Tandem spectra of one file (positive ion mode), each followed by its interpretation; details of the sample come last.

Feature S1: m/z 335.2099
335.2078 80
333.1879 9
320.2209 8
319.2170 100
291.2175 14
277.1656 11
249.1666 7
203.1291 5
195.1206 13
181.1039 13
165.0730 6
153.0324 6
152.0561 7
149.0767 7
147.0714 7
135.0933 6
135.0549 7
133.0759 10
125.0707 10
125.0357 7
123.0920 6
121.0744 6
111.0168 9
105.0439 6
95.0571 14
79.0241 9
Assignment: Fragments with one fitting formula: 133.0759 C8H9N2+, 123.0920 C7H11N2+, 105.0439 C6H5N2+. Elutes at 4.8 min.

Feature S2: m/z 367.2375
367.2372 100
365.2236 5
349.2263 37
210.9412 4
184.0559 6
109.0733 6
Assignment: Likely formula C23H30N2O2 ([M+H]+, ion C23H31N2O2+). Likely class: Piperidines. Elutes at 4.8 min.
Structure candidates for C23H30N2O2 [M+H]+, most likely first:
  CCC(=O)N(c1ccccc1)C1CCN(CC(O)c2ccccc2)CC1C: 45%
  other: 55%
Fragment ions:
  349.2263 = C23H29N2O+ (loss of H2O)
  367.2372 = precursor

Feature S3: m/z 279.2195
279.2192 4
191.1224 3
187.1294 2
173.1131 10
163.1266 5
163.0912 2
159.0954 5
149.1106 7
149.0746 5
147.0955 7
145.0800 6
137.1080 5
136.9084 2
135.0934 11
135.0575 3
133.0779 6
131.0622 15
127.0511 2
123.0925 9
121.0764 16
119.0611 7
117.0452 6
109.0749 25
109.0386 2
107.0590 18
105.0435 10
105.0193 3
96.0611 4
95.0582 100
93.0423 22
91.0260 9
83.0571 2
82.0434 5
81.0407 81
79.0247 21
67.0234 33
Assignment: Fragments with one fitting formula: 137.1080 C8H13N2+, 123.0925 C7H11N2+, 121.0764 C7H9N2+. Elutes at 5.1 min.

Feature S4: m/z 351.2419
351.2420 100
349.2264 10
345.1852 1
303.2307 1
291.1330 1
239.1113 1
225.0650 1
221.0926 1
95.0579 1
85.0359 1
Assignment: Best ion formula, uncertain: C23H31N2O+. This scan alone may not settle the call. Elutes at 5.1 min.

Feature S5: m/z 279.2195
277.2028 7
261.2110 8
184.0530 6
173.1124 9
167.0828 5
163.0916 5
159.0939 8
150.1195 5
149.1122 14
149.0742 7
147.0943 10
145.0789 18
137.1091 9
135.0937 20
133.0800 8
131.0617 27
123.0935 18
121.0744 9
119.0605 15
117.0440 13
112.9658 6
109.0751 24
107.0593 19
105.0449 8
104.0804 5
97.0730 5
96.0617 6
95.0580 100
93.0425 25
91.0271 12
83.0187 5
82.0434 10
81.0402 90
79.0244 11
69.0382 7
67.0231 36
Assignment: Fragments with one fitting formula: 119.0605 C7H7N2+, 105.0449 C6H5N2+. Elutes at 5.1 min.

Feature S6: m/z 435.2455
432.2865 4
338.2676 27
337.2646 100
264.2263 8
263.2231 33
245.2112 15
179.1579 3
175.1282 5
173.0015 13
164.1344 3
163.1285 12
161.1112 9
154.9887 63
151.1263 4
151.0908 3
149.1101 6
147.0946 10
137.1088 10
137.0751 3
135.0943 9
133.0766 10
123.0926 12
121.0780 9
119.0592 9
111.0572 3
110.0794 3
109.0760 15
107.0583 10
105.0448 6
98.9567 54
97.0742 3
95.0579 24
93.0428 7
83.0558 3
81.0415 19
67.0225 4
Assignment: Fragments with one fitting formula: 109.0760 C6H9N2+, 105.0448 C6H5N2+. Elutes at 5.1 min.

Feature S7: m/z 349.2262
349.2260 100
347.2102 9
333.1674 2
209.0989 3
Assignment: Best ion formula, uncertain: C21H30N2NaO+. Elutes at 5.1 min.

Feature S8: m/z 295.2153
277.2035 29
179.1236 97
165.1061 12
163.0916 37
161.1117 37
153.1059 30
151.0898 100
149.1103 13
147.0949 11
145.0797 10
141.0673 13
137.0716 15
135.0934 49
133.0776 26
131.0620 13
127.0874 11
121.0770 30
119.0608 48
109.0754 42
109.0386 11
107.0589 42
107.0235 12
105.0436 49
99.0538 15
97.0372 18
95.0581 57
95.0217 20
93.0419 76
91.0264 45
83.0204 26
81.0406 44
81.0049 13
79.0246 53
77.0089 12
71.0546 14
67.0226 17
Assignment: Losses from the precursor: H2O to 277.2035. Fragments with one fitting formula: 127.0874 C6H11N2O+, 119.0608 C7H7N2+, 109.0754 C6H9N2+. Elutes at 5.2 min.

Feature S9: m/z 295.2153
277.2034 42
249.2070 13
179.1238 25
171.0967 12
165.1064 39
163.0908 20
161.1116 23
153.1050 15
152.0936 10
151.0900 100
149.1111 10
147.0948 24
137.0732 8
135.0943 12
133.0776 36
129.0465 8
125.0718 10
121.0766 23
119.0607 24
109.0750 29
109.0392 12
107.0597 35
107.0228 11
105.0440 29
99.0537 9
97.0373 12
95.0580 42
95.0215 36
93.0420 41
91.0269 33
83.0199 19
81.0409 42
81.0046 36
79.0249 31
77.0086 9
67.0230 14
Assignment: Losses from the precursor: H2O to 277.2034. Fragments with one fitting formula: 125.0718 C6H9N2O+, 119.0607 C7H7N2+, 107.0597 C6H7N2+, 105.0440 C6H5N2+. Elutes at 5.2 min.

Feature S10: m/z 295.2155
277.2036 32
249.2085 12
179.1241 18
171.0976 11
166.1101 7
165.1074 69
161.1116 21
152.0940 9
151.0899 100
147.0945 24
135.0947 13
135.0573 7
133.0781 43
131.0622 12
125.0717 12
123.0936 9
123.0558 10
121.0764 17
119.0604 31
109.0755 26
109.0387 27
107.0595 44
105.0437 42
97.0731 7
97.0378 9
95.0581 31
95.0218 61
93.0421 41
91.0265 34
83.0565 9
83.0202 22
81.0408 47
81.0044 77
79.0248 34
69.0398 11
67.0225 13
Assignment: Losses from the precursor: H2O to 277.2036, CH2O2 to 249.2085. Fragments with one fitting formula: 125.0717 C6H9N2O+, 121.0764 C7H9N2+, 119.0604 C7H7N2+, 109.0755 C6H9N2+, 107.0595 C6H7N2+. Elutes at 5.2 min.

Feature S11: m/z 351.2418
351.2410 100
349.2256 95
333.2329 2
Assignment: Best ion formula, uncertain: C21H32N2NaO+. Elutes at 5.2 min.

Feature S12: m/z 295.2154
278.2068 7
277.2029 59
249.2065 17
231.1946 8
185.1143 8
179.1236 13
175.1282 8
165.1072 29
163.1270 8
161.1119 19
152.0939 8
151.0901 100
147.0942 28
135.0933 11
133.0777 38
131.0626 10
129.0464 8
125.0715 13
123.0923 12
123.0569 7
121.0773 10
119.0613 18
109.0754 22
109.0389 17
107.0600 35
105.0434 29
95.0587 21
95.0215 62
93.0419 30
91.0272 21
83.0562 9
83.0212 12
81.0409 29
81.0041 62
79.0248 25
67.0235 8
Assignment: Fragments with one fitting formula: 125.0715 C6H9N2O+, 123.0923 C7H11N2+, 109.0754 C6H9N2+, 107.0600 C6H7N2+. Elutes at 5.2 min.

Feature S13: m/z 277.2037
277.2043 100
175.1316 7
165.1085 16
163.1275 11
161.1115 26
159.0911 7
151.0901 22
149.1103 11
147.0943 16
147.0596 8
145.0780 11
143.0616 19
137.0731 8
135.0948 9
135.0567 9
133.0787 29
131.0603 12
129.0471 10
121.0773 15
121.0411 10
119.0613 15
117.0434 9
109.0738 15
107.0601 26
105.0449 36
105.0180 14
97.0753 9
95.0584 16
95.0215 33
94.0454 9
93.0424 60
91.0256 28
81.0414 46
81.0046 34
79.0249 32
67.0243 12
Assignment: Fragments with one fitting formula: 159.0911 C10H11N2+, 131.0603 C8H7N2+, 107.0601 C6H7N2+, 105.0449 C6H5N2+. Elutes at 5.2 min.

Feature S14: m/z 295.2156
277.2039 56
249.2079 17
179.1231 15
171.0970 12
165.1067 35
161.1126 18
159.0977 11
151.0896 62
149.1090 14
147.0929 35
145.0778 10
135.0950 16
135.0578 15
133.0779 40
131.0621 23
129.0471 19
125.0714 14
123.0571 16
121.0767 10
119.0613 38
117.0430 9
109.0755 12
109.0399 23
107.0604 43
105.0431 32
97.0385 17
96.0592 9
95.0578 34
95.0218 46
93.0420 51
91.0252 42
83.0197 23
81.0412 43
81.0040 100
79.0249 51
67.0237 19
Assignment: Losses from the precursor: H2O to 277.2039. Fragments with one fitting formula: 109.0755 C6H9N2+, 107.0604 C6H7N2+. Elutes at 5.3 min.

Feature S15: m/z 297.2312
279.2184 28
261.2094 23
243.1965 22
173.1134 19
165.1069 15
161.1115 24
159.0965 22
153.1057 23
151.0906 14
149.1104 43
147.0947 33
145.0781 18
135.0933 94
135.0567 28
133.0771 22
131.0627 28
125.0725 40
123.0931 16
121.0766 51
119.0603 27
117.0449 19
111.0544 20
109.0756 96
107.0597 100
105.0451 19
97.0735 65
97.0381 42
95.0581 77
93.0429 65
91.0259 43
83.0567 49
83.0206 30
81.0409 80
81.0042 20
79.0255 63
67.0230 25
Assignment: Losses from the precursor: 2 H2O to 261.2094. Fragments with one fitting formula: 119.0603 C7H7N2+, 117.0449 C7H5N2+, 109.0756 C6H9N2+, 107.0597 C6H7N2+, 105.0451 C6H5N2+. Elutes at 5.3 min.

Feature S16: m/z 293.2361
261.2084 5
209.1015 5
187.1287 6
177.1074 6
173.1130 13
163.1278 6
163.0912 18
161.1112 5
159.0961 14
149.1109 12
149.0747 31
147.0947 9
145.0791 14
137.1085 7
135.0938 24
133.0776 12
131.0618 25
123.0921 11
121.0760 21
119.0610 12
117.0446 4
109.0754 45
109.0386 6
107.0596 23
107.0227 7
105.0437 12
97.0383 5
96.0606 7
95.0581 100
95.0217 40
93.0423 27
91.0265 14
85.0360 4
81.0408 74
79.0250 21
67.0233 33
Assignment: No confident match or formula. Elutes at 5.6 min.

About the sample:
Organism listed for the study: Several mushrooms species
Mass spectrometer: impact HD
Setting: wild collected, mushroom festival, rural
Material: mushroom fruiting body tissue
Extract: methanol
Dataset: Mount Pisgah Mushrooms 2019 Samples
